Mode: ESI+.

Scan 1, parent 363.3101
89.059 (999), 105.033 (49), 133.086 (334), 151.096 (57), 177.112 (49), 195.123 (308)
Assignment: [M+H]+ of C20H42O5; a weak lead is 3,6,9,12-Tetraoxatetracosan-1-ol, CCCCCCCCCCCCOCCOCCOCCOCCO or something close to it. Class: Organooxygen compounds. RT = 650 s.
Peaks: 195.123 = C8H19O5+; 151.096 = C6H15O4+
Ranked candidates for C20H42O5 [M+H]+: 3,6,9,12-Tetraoxatetracosan-1-ol, CCCCCCCCCCCCOCCOCCOCCOCCO, p=0.50; 2-[2-[2-(2-dodecan-2-yloxyethoxy)ethoxy]ethoxy]ethanol, CCCCCCCCCCC(C)OCCOCCOCCOCCO, p=0.08; none of these, p=0.42

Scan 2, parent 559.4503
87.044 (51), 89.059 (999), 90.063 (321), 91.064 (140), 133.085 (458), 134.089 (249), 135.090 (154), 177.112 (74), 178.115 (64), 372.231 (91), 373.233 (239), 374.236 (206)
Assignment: Fragments with one fitting formula: 133.085 C6H13O3+, 89.059 C4H9O2+, 87.044 C4H7O2+. No formula scored well. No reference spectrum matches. RT = 648 s

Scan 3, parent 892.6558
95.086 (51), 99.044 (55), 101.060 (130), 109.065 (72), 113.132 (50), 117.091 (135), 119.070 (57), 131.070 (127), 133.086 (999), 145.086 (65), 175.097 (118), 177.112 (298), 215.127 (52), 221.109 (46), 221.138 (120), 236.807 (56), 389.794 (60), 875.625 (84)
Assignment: Fragments with one fitting formula: 145.086 C7H13O3+, 133.086 C6H13O3+, 131.070 C6H11O3+, 119.070 C5H11O3+, 117.091 C6H13O2+, 113.132 C8H17+, 109.065 C7H9O+, 101.060 C5H9O2+, 99.044 C5H7O2+, 95.086 C7H11+. No formula scored well. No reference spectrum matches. RT = 651 s

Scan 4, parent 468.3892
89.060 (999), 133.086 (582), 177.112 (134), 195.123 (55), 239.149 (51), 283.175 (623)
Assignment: Likely formula C24H50O7 ([M+NH4]+, ion C24H54NO7+). Class: Organooxygen compounds. RT = 649 s.
Peaks: 283.175 = C12H27O7+; 239.149 = C10H23O6+; 195.123 = C8H19O5+
Ranked candidates for C24H50O7 [M+NH4]+: Hexaethylene glycol monododecyl ether, CCCCCCCCCCCCOCCOCCOCCOCCOCCOCCO, p=0.38; CCCCCCCCCCC(C)OCCOCCOCCOCCOCCOCCO (in silico), p=0.05; none of these, p=0.57

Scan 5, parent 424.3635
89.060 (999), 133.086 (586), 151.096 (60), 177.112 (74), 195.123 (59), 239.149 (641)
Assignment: [M+NH4]+ of C22H46O6; probably Laureth-5, CCCCCCCCCCCCOCCOCCOCCOCCOCCO or a near isomer. Class: Organooxygen compounds. RT = 649 s.
Peaks: 239.149 = C10H23O6+; 195.123 = C8H19O5+; 151.096 = C6H15O4+
Ranked candidates for C22H46O6 [M+NH4]+: Laureth-5, CCCCCCCCCCCCOCCOCCOCCOCCOCCO, p=0.27; CCCCCCCCCCC(C)OCCOCCOCCOCCOCCO, p=0.17; CCCCCCCCCC(CC)OCCOCCOCCOCCOCCO, p=0.09; CCCCCCCC(CCCC)OCCOCCOCCOCCOCCO, p=0.04; none of these, p=0.43

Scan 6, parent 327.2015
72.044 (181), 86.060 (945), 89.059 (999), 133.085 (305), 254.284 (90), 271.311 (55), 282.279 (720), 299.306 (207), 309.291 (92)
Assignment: [M+H]+ of C14H30O8: heptaethylene glycol, OCCOCCOCCOCCOCCOCCOCCO. Some main peaks are unassigned, so the spectrum may be mixed. RT = 649 s

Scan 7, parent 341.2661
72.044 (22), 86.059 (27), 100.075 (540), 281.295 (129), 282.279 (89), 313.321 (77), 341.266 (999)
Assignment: Tentative composition C18H38NaO4+. This ion alone may not settle the call. RT = 650 s

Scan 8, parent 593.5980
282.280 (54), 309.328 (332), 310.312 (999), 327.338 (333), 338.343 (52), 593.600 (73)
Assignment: Tentative composition C38H77N2O2+. This spectrum alone may not be enough to confirm it. RT = 652 s

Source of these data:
Source: Escherichia coli
Instrument: Orbitrap ID-X
Preparation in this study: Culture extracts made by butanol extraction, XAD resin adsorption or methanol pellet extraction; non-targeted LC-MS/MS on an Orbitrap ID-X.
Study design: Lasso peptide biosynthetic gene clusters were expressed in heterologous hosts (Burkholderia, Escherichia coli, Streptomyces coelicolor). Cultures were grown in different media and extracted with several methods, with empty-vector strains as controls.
Run details: method: Orbitrap ID-X LC-MS/MS; extract: butanol
Data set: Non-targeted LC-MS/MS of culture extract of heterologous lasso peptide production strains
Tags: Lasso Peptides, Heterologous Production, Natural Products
